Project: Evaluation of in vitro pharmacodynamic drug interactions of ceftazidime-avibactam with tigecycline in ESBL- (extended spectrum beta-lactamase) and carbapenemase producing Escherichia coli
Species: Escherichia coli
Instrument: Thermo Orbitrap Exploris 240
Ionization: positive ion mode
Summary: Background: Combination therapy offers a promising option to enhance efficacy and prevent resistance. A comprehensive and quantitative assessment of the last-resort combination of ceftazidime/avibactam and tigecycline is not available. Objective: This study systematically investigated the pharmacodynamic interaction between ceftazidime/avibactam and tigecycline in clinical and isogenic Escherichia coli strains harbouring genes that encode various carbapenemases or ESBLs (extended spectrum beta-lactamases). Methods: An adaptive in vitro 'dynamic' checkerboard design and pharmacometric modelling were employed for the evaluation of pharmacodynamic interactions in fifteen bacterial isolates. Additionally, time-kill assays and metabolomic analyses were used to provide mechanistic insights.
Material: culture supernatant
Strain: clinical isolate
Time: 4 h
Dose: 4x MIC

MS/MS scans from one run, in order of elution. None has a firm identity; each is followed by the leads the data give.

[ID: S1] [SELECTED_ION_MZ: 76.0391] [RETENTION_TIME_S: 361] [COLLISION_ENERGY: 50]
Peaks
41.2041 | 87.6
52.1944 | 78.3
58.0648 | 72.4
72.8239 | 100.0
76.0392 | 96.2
Ion formula probably C2H6NO2+. A better scan would help confirm this. Much of the strong signal is not assigned to this ion.

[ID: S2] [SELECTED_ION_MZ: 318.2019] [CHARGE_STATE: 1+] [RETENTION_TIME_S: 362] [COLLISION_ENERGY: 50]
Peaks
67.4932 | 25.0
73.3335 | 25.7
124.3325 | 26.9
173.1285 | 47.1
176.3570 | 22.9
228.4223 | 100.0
Composition C14H28N3O5+; not identified further. A better scan would help confirm this. Much of the strong signal is not assigned to this ion.

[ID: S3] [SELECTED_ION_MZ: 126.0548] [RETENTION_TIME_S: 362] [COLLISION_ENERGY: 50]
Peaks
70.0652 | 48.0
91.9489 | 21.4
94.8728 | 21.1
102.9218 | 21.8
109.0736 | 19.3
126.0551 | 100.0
Composition C6H8NO2+; not identified further.

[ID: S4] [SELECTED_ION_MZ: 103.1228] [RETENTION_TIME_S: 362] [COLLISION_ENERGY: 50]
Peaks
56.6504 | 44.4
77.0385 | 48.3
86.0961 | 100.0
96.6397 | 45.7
Likely Cadaverine, NCCCCCN (C5H14N2, [M+H]+).

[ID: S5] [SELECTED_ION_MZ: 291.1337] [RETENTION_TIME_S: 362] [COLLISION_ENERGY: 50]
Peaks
90.6918 | 10.6
98.0605 | 12.3 C5H8NO+
98.0962 | 100.0 C6H12N+
123.6857 | 9.2
145.3952 | 10.4
228.4120 | 37.8
259.3420 | 11.8
Likely formula C15H18N2O4 ([M+H]+, ion C15H19N2O4+). Confidence 0.88. The spectrum may be mixed.

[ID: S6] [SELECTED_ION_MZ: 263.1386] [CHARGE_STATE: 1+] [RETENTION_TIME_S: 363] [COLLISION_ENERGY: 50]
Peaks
56.0494 | 6.6 C3H6N+
57.0724 | 5.0
70.0650 | 100.0 C4H8N+
165.1180 | 5.3
188.0512 | 6.0
245.2732 | 5.6
255.2051 | 5.7
Ion formula probably C14H19N2O3+. Confidence 0.59.

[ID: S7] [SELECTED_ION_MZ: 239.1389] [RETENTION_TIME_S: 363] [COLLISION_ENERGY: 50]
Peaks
70.0652 | 55.7 C4H8N+
98.0598 | 100.0 C5H8NO+
148.9353 | 42.9
202.8847 | 42.1
233.0689 | 44.4
Ion formula probably C12H19N2O3+. Confidence 0.66.

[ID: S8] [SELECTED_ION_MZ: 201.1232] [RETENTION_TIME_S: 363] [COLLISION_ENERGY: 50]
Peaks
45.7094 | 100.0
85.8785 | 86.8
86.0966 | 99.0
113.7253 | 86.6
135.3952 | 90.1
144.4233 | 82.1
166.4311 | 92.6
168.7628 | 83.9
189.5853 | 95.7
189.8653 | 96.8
Composition C9H17N2O3+; not identified further. A better scan would help confirm this. Much of the strong signal is not assigned to this ion.

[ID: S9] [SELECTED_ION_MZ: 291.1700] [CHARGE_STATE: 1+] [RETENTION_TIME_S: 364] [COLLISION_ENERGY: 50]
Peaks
98.0602 | 17.3 C5H8NO+
98.0963 | 100.0 C6H12N+
173.0936 | 9.5
199.2549 | 13.0
Ion formula probably C16H23N2O3+. Confidence 0.68.
Chance of each structure for C16H22N2O3 [M+H]+: ethyl piperidinoacetylaminobenzoate, CCOC(=O)c1ccc(NC(=O)CN2CCCCC2)cc1 (30%); something else (70%)

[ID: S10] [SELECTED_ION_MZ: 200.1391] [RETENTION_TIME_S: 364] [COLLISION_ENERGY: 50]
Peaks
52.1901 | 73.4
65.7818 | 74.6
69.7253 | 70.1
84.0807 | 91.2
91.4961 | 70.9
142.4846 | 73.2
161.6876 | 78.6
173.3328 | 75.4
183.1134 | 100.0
Composition C9H18N3O2+; not identified further. Much of the strong signal is not assigned to this ion.

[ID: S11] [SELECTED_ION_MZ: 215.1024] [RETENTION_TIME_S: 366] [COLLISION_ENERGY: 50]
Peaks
70.0650 | 100.0 C4H8N+
Likely formula C9H14N2O4 ([M+H]+, ion C9H15N2O4+). Likely class: Carboxylic acids and derivatives. A better scan would help confirm this. Confidence 0.82. The spectrum may be mixed.

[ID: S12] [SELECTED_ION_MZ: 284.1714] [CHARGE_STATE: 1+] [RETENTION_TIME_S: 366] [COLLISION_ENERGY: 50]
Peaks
84.0807 | 61.9 C5H10N+
110.0715 | 100.0 C5H8N3+
128.0661 | 25.2
156.0772 | 62.5 C6H10N3O2+
185.1119 | 21.6
[M+H]+ of C12H21N5O3; probably lysylhistidine, NCCCCC(N)C(=O)NC(Cc1cnc[nH]1)C(=O)O or a near isomer. Confidence 0.70.
Chance of each structure for C12H21N5O3 [M+H]+: lysylhistidine, NCCCCC(N)C(=O)NC(Cc1cnc[nH]1)C(=O)O (70%); something else (30%)

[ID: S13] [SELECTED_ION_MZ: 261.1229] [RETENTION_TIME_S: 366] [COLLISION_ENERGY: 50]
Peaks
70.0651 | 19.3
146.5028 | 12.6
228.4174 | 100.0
Ion formula probably C14H17N2O3+. A better scan would help confirm this. Much of the strong signal is not assigned to this ion.

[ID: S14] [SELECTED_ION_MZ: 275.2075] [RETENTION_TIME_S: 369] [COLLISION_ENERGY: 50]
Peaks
57.3015 | 10.9
70.0650 | 17.1 C4H8N+
75.7965 | 9.6
84.0807 | 100.0 C5H10N+
98.0962 | 21.2 C6H12N+
110.8115 | 10.4
228.4003 | 36.1
228.4319 | 51.9
Likely formula C12H26N4O3 ([M+H]+, ion C12H27N4O3+). Confidence 0.80.

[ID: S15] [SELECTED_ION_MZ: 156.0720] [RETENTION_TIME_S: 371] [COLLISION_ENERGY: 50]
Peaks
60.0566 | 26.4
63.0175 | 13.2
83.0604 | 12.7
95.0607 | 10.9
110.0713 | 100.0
Small ions: 95.0607 C5H7N2+, 83.0604 C4H7N2+. The spectrum may be mixed.
